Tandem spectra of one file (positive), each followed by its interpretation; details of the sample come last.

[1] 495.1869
[120.0439, 3], [190.0501, 4], [190.2167, 2], [191.0799, 3], [197.1067, 30] "C13H13N2+", [199.0838, 3], [213.1032, 5] "C13H13N2O+", [225.1017, 8] "C14H13N2O+", [241.1011, 3], [242.1272, 3], [261.0869, 3], [270.0936, 3], [271.1050, 2], [287.1034, 6] "C15H15N2O4+", [288.1310, 13] "C12H20N2O6+•", [371.1516, 4], [372.1579, 2], [397.1683, 5] "C24H21N4O2+ (loss of CH6O5)", [415.1758, 34], [435.1532, 2], [459.1653, 9] "C25H23N4O5+ (loss of 2 H2O)", [460.1779, 23], [477.1783, 100] "C25H25N4O6+ (loss of H2O)", [478.1785, 4], [495.1863, 22] "C25H27N4O7+ precursor"
Ion C25H27N4O7+, likely [M+H]+ of C25H26N4O7; structure open. Eluted at 307 s.

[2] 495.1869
[121.0267, 11] "C5H3N3O+•", [148.0389, 9] "C8H6NO2+", [156.0820, 12] "C11H10N+", [189.0653, 7] "C10H9N2O2+", [190.0497, 68] "C10H8NO3+", [195.1195, 7], [197.0700, 5] "C12H9N2O+", [197.1073, 100] "C13H13N2+", [200.0945, 27] "C12H12N2O+•", [201.1029, 8] "C12H13N2O+", [203.0789, 18], [213.1005, 39] "C10H15NO4+•", [215.0757, 7], [221.0887, 7] "C6H13N4O5+", [225.1000, 21], [227.1161, 15] "C11H17NO4+•", [231.0768, 7] "C12H11N2O3+", [241.0957, 6], [241.1333, 18] "C15H17N2O+", [243.1127, 21] "C14H15N2O2+", [259.2417, 5], [260.1390, 6] "C14H18N3O2+", [270.0987, 21] "C12H16NO6+", [271.1071, 73] "C15H15N2O3+", [277.1157, 4], [288.1331, 76] "C15H18N3O3+", [367.1144, 9], [369.1664, 5], [407.1686, 4], [415.1438, 4], [415.1726, 11] "C21H25N3O6+•", [431.1682, 6], [441.1581, 4], [459.1670, 7] "C25H23N4O5+ (loss of 2 H2O)", [477.0753, 6], [477.1735, 48]
Best ion formula, uncertain: C25H27N4O7+. Eluted at 307 s.

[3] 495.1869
[69.0317, 6], [84.0814, 7] "C5H10N+", [120.0439, 12] "C7H6NO+", [129.0691, 5] "C10H9+", [132.0420, 6], [148.0397, 100] "C8H6NO2+", [149.0423, 7], [156.0795, 23], [157.0748, 16], [162.0550, 5] "C9H8NO2+", [167.0581, 5], [172.1078, 9] "C7H14N3O2+", [180.0784, 6], [182.0830, 11] "C12H10N2+•", [182.0978, 4] "C13H12N+", [183.0910, 12] "C12H11N2+", [185.0718, 6] "C11H9N2O+", [185.1063, 17] "C12H13N2+", [190.0504, 10] "C10H8NO3+", [197.0700, 5] "C12H9N2O+", [197.1058, 58] "C10H15NO3+•", [198.1096, 7], [199.1228, 12] "C13H15N2+", [200.0945, 16] "C12H12N2O+•", [203.0780, 6] "C6H11N4O4+", [213.0990, 31] "C8H13N4O3+", [224.0926, 7] "C11H14NO4+", [225.0999, 13], [226.1108, 9], [233.1238, 5] "C8H17N4O4+", [243.1111, 41] "C11H17NO5+•", [252.0869, 7] "C12H14NO5+", [253.0918, 5] "C10H13N4O4+", [271.1050, 5] "C10H15N4O5+", [272.1095, 5], [315.0233, 5]
Ion C25H27N4O7+, likely [M+H]+ of C25H26N4O7; structure open. This scan alone may not settle the call. Eluted at 307 s.

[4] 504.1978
[139.0350, 3], [158.0609, 7] "C10H8NO+", [215.0907, 3], [223.1173, 4], [230.0421, 9] "C10H9NNaO4+", [234.0799, 9], [237.1254, 11] "C15H18NaO+", [253.1554, 52] "C16H22NaO+", [279.1371, 17], [295.0998, 7], [297.1459, 44] "C17H22NaO3+", [297.3125, 3], [297.3661, 4], [302.0997, 25] "C14H17NNaO5+", [311.1406, 3], [321.6838, 4], [323.1274, 10], [323.1608, 3], [341.1170, 3], [345.1760, 5], [354.1332, 8], [380.1580, 3], [396.0116, 4], [458.2237, 4], [460.1604, 4], [460.2093, 100] "C26H31NNaO5+ (loss of CO2)", [486.1856, 7], [504.2012, 54] "C27H31NNaO7+ precursor"
Ion C27H31NNaO7+, likely [M+Na]+ of C27H31NO7; structure open. Class: Carboxylic acids and derivatives. Eluted at 307 s.

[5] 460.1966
[130.0646, 3], [182.0974, 5] "C13H12N+", [185.1082, 19] "C12H13N2+", [188.0785, 6] "C5H10N5O3+", [199.1185, 3], [201.1009, 4], [213.1030, 100] "C13H13N2O+", [214.1059, 10], [229.0586, 6], [230.0926, 9] "C12H12N3O2+", [242.0632, 7], [243.1129, 3], [244.1170, 4], [271.1058, 16] "C13H13N5O2+•", [272.1125, 9], [357.1379, 6], [370.1704, 6], [397.1611, 5], [398.1687, 17], [424.2357, 3], [432.1750, 2], [442.1826, 15]
Ion C25H26N5O4+, likely [M+H]+ of C25H25N5O4; structure open. Class: Diazanaphthalenes. Eluted at 308 s.
Possible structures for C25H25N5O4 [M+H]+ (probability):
0.38 CC1NC(=O)C(CC2(O)c3ccccc3N3C(=O)C(C)(C)NC32)n2c1nc1ccccc1c2=O
0.13 CCC1NC2N(C1=O)c1ccccc1C2(O)CC1C(=O)NC(C)c2nc3ccccc3c(=O)n21 (in silico)
0.49 something else

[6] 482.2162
[107.0490, 15] "C7H7O+", [136.0748, 20] "C8H10NO+", [137.0587, 10], [151.0747, 11] "C9H11O2+", [159.1172, 37] "C12H15+", [162.0531, 12], [169.1017, 9] "C13H13+", [171.1165, 26] "C13H15+", [182.0831, 18], [183.1160, 12] "C14H15+", [185.0981, 30], [189.0843, 11], [199.1122, 36] "C14H15O+", [201.1275, 24] "C14H17O+", [208.0585, 9], [209.1313, 10] "C16H17+", [210.1054, 14] "C15H14O+•", [211.1507, 11], [218.0785, 20], [227.1069, 100] "C15H15O2+", [237.1273, 72] "C17H17O+", [238.1269, 7], [239.1425, 27] "C17H19O+", [245.1187, 29] "C15H17O3+", [255.1377, 33] "C17H19O2+", [257.1538, 9] "C17H21O2+", [265.1241, 13] "C18H17O2+", [283.1327, 43] "C18H19O3+", [298.1448, 12] "C18H20NO3+", [301.1386, 10], [382.1593, 10] "C26H22O3+•", [400.1885, 7], [422.1876, 11], [436.2023, 7], [446.1978, 16] "C27H28NO5+ (loss of 2 H2O)", [464.1988, 12]
Ion C27H32NO7+, likely [M+H]+ of C27H31NO7; structure open. Class: Carboxylic acids and derivatives. Eluted at 309 s.

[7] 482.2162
[43.0180, 19] "C2H3O+", [83.0119, 12] "C4H3O2+", [91.0541, 11] "C7H7+", [93.0702, 22] "C7H9+", [107.0491, 30] "C7H7O+", [109.0667, 14], [119.0492, 20] "C8H7O+", [119.0858, 16] "C9H11+", [123.0461, 14], [129.0687, 10], [131.0842, 16], [136.0763, 16] "C8H10NO+", [137.0579, 10], [142.0781, 21] "C11H10+•", [147.0793, 13], [153.0695, 13] "C12H9+", [157.1021, 11] "C12H13+", [158.1090, 14] "C12H14+•", [159.1161, 19] "C12H15+", [162.0536, 53], [171.0765, 11], [171.1161, 45] "C13H15+", [173.0935, 11], [173.1297, 10], [181.1015, 19] "C14H13+", [183.0787, 14], [184.0889, 29] "C13H12O+•", [185.0947, 25], [195.0808, 12] "C14H11O+", [199.1127, 100] "C14H15O+", [212.0852, 13], [213.1279, 15] "C15H17O+", [222.1069, 15], [224.1152, 16], [227.1080, 39] "C15H15O2+", [237.1253, 39]
Ion C27H32NO7+, likely [M+H]+ of C27H31NO7; structure open. Eluted at 309 s.

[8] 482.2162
[136.0767, 11] "C8H10NO+", [138.0871, 7], [159.1156, 28], [163.0755, 6] "C10H11O2+", [171.1180, 6] "C13H15+", [173.0966, 7] "C12H13O+", [182.0802, 6] "C9H12NO3+", [183.1169, 7] "C14H15+", [199.1116, 13] "C14H15O+", [201.1262, 7] "C14H17O+", [202.1241, 5] "C13H16NO+", [203.1080, 5] "C13H15O2+", [211.1462, 19], [218.0781, 12], [227.1065, 53] "C15H15O2+", [228.1113, 5], [237.1265, 28] "C17H17O+", [239.1429, 16] "C17H19O+", [241.1231, 7] "C16H17O2+", [245.1161, 12] "C15H17O3+", [255.1385, 52] "C17H19O2+", [257.1540, 11] "C17H21O2+", [264.0855, 11] "C13H14NO5+", [265.1219, 27] "C18H17O2+", [283.1320, 88] "C18H19O3+", [301.1412, 14], [344.1494, 6] "C19H22NO5+", [372.1917, 6], [382.1667, 5] "C22H24NO5+", [400.1918, 13] "C26H26NO3+ (loss of CH6O4)", [418.2033, 31] "C26H28NO4+ (loss of CH2O2 + H2O)", [420.2167, 14] "C26H30NO4+ (loss of CH2O3)", [436.2104, 26] "C26H30NO5+ (loss of CH2O2)", [446.1961, 100] "C27H28NO5+ (loss of 2 H2O)", [464.2070, 64] "C27H30NO6+ (loss of H2O)", [482.2160, 29] "C27H32NO7+ precursor"
Ion C27H32NO7+, likely [M+H]+ of C27H31NO7; structure open. Class: Carboxylic acids and derivatives. Eluted at 311 s.
Possible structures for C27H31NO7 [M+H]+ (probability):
0.10 CC(C=CC(=O)C(C)C(=O)NC(Cc1ccc(O)cc1)C(=O)O)=CC=CC(C)=CC(C)=CC(=O)O (in silico)
0.90 something else

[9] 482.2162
[93.0702, 10] "C7H9+", [125.0585, 10], [136.0765, 22] "C8H10NO+", [157.1021, 14] "C12H13+", [159.1174, 22] "C12H15+", [162.0564, 7], [165.0549, 10] "C9H9O3+", [171.1173, 11] "C13H15+", [173.0958, 4] "C12H13O+", [182.0813, 9] "C9H12NO3+", [183.1168, 7] "C14H15+", [185.0963, 8] "C13H13O+", [185.1321, 4] "C14H17+", [199.1105, 37], [200.1148, 6], [201.1287, 17] "C14H17O+", [209.1319, 8] "C16H17+", [210.1031, 8], [211.1469, 16] "C16H19+", [218.0806, 5] "C12H12NO3+", [227.1060, 100] "C15H15O2+", [237.1273, 30] "C17H17O+", [239.1412, 12], [241.1228, 8] "C16H17O2+", [245.1183, 19] "C15H17O3+", [255.1379, 42] "C17H19O2+", [257.1542, 6] "C17H21O2+", [265.1234, 13] "C18H17O2+", [283.1341, 47] "C18H19O3+", [298.1424, 7] "C18H20NO3+", [301.1446, 6] "C18H21O4+", [382.1614, 8], [400.1905, 12] "C26H26NO3+ (loss of CH6O4)", [418.2061, 5], [446.1942, 30] "C27H28NO5+ (loss of 2 H2O)", [464.2105, 8]
Ion C27H32NO7+, likely [M+H]+ of C27H31NO7; structure open. Class: Carboxylic acids and derivatives. Eluted at 311 s.

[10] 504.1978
[96.0068, 9] "C2H3NNaO2+", [158.0569, 10] "C8H9NNaO+", [204.0635, 15] "C9H11NNaO3+", [230.0460, 3], [235.1497, 4], [239.1414, 3], [253.1521, 18], [256.0965, 6] "C15H14NO3+", [288.0827, 3], [295.1353, 7], [297.1470, 12], [302.1051, 3], [354.1320, 3], [355.1354, 7] "C24H19O3+", [398.1189, 7] "C19H21NNaO7+", [440.2006, 5], [458.1954, 3], [460.2081, 100] "C26H31NNaO5+ (loss of CO2)", [504.1997, 57] "C27H31NNaO7+ precursor"
Ion C27H31NNaO7+, likely [M+Na]+ of C27H31NO7; structure open. Class: Carboxylic acids and derivatives. Eluted at 311 s.

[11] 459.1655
[41.0381, 11] "C3H5+", [69.0701, 13] "C5H9+", [118.0644, 9] "C8H8N+", [130.0669, 8], [130.1587, 4], [133.0771, 3], [145.0777, 9], [156.0788, 7], [158.1009, 10], [159.9833, 11], [167.0674, 6] "C4H11N2O5+", [173.1026, 9] "C6H13N4O2+", [182.0973, 8] "C13H12N+", [183.0906, 91] "C12H11N2+", [184.0708, 2], [185.0714, 6] "C11H9N2O+", [185.1081, 71] "C12H13N2+", [187.0643, 9], [197.0703, 6] "C12H9N2O+", [197.1057, 19] "C10H15NO3+•", [199.1200, 13], [210.0773, 6] "C10H12NO4+", [211.0812, 10], [213.0702, 4], [213.1029, 11] "C13H13N2O+", [216.0867, 6] "C9H14NO5+", [225.1045, 11], [230.0892, 11] "C9H14N2O5+•", [243.1130, 100] "C14H15N2O2+", [258.0692, 5], [259.0696, 7], [271.1110, 10] "C20H15O+", [369.1638, 16]
Ion C25H23N4O5+, likely [M+H]+ of C25H22N4O5; structure open. Eluted at 312 s.
Possible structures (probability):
0.18 CC(=O)c1nc2ccccc2c(=O)n1C1CC2(OC1=O)c1ccccc1N1C(=O)C(C)(C)NC12 as [M+H]+
0.05 CC(=O)N1C2N(C(=O)C1(C)C)c1ccccc1C21CC(n2cnc3ccccc3c2=O)C(=O)O1 as [M+H]+ (in silico)
0.04 CC(=O)c1nc2ccccc2c(=O)n1C(CC1(O)c2ccccc2N2C(=O)C(C)(C)NC21)C(=O)O as [M+H-H2O]+
0.73 something else

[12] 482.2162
[136.0749, 12] "C8H10NO+", [144.0435, 4], [157.1018, 10] "C12H13+", [159.1175, 10] "C12H15+", [182.0797, 14], [185.0948, 14], [199.1089, 13], [201.0934, 5], [201.1271, 13] "C14H17O+", [203.1076, 4], [210.1035, 9], [211.1470, 10] "C16H19+", [218.0819, 6] "C12H12NO3+", [227.1057, 25] "C15H15O2+", [227.1421, 5] "C16H19O+", [237.1253, 27], [239.1424, 13] "C17H19O+", [241.1228, 4], [245.1177, 10] "C15H17O3+", [255.1355, 29], [264.0840, 5], [265.1227, 33] "C18H17O2+", [280.1191, 4] "C14H18NO5+", [283.1323, 100] "C18H19O3+", [301.1435, 30] "C18H21O4+", [312.1532, 4], [344.1502, 6] "C19H22NO5+", [382.1645, 15] "C22H24NO5+", [390.2071, 4] "C25H28NO3+ (loss of C2H4O4)", [418.1996, 37], [420.2115, 10], [422.1949, 7] "C25H28NO5+ (loss of C2H4O2)", [436.2110, 13] "C26H30NO5+ (loss of CH2O2)", [446.1955, 84] "C27H28NO5+ (loss of 2 H2O)", [464.2054, 55] "C27H30NO6+ (loss of H2O)", [482.2137, 18] "C27H32NO7+ precursor"
Ion C27H32NO7+, likely [M+H]+ of C27H31NO7; structure open. Class: Carboxylic acids and derivatives. Eluted at 313 s.
Possible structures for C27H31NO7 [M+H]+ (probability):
0.10 CC(C=CC(=O)C(C)C(=O)NC(Cc1ccc(O)cc1)C(=O)O)=CC=CC(C)=CC(C)=CC(=O)O (in silico)
0.90 something else

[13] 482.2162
[83.0136, 5] "C4H3O2+", [107.0492, 9] "C7H7O+", [136.0756, 39] "C8H10NO+", [137.0981, 6], [143.0865, 10] "C11H11+", [157.0988, 9], [159.1155, 23], [162.0553, 11] "C9H8NO2+", [165.0547, 11] "C9H9O3+", [171.1157, 11], [173.0980, 5], [173.1310, 6], [177.0920, 6] "C11H13O2+", [182.0808, 7] "C9H12NO3+", [183.1148, 8], [185.0946, 15], [199.1109, 38] "C14H15O+", [201.1262, 12], [208.0594, 6] "C10H10NO4+", [209.0938, 8], [210.1003, 5], [211.1478, 14] "C16H19+", [217.1181, 8], [218.0828, 7] "C12H12NO3+", [227.1058, 100] "C15H15O2+", [237.1267, 57] "C17H17O+", [239.1432, 16] "C17H19O+", [241.1226, 6] "C16H17O2+", [245.1163, 32] "C15H17O3+", [255.1389, 39] "C17H19O2+", [257.1558, 6], [265.1209, 13] "C18H17O2+", [283.1321, 37] "C18H19O3+", [301.1401, 8], [400.1898, 10] "C26H26NO3+ (loss of CH6O4)", [446.1951, 33] "C27H28NO5+ (loss of 2 H2O)"
Ion C27H32NO7+, likely [M+H]+ of C27H31NO7; structure open. Class: Carboxylic acids and derivatives. Eluted at 313 s.

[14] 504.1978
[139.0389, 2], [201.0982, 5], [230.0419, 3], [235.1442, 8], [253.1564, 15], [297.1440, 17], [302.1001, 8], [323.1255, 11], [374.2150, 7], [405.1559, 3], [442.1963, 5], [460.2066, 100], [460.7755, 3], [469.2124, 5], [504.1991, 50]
Ion formula C27H31NNaO7+; adduct and structure open. Another ion of the same compound would help confirm this. Eluted at 313 s.

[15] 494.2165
[43.0173, 23] "C2H3O+", [77.0390, 20] "C6H5+", [79.0541, 22] "C6H7+", [91.0550, 14] "C7H7+", [93.0699, 30] "C7H9+", [105.0699, 13] "C8H9+", [109.0648, 16] "C7H9O+", [119.0502, 12] "C8H7O+", [121.0656, 12] "C8H9O+", [129.0705, 8] "C10H9+", [142.0763, 12], [143.0858, 29] "C11H11+", [145.0650, 14] "C10H9O+", [146.0710, 9], [147.0820, 8], [155.0858, 18] "C12H11+", [156.0941, 41] "C12H12+•", [157.0843, 9], [157.1003, 18], [158.0737, 18] "C11H10O+•", [159.0793, 12], [166.0771, 13] "C13H10+•", [168.0936, 15] "C13H12+•", [171.0804, 15] "C12H11O+", [171.1171, 51] "C13H15+", [173.0955, 12] "C12H13O+", [181.1017, 17] "C14H13+", [184.0875, 27] "C13H12O+•", [185.0955, 32] "C13H13O+", [186.1036, 14] "C13H14O+•", [197.1077, 8], [199.1117, 100] "C14H15O+", [209.0965, 19] "C15H13O+", [212.0812, 24], [227.1061, 39] "C15H15O2+", [232.0952, 13]
Best ion formula, uncertain: C28H32NO7+. This scan alone may not settle the call. Eluted at 314 s.

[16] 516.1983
[118.0381, 2], [131.0854, 2], [149.0425, 4], [172.0744, 35] "C9H11NNaO+", [173.0935, 4], [173.1299, 2], [216.0620, 23] "C10H11NNaO3+", [223.0863, 4], [227.1008, 3], [241.0472, 3], [254.0783, 17] "C13H13NNaO3+", [267.0947, 6], [272.0886, 100] "C13H15NNaO4+", [279.1348, 11] "C17H20NaO2+", [283.0925, 4] "C15H16NaO4+", [285.0750, 3], [323.1219, 10], [376.1557, 3], [399.2142, 2], [418.1632, 5], [428.2164, 2], [472.2069, 26] "C27H31NNaO5+ (loss of CO2)", [498.1927, 4] "C28H29NNaO6+ (loss of H2O)", [516.1987, 77] "C28H31NNaO7+ precursor"
Ion C28H31NNaO7+, likely [M+Na]+ of C28H31NO7; structure open. Eluted at 314 s.

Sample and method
Organism: Penicillium atrosanguineum
Acquired on: 6545 Q-TOF LC/MS
Preparation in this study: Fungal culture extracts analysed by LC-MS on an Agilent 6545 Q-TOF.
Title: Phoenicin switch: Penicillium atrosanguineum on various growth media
